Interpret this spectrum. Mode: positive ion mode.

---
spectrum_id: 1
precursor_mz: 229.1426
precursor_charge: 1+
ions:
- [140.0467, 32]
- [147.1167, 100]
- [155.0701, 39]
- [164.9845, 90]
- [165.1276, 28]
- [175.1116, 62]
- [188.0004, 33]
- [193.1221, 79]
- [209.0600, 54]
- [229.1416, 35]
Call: Likely the lipid FA 12:2;O2 (C12H20O4, [M+H]+). It comes off at 3.7 min.
Assigned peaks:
- 229.1416 = C12H21O4+ precursor
- 193.1221 = C12H17O2+
- 175.1116 = C12H15O+
- 165.1276 = C11H17O+
- 155.0701 = C8H11O3+
- 147.1167 = C11H15+
- 140.0467 = C7H8O3+•

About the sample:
Source: Equus quagga boehmi
Mass spectrometer: Q Exactive
Study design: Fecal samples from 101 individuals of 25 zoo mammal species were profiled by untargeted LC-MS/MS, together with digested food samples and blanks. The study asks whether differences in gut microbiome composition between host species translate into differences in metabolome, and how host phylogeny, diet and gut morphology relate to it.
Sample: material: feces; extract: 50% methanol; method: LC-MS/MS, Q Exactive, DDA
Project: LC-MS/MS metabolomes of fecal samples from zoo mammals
Keywords: Feces
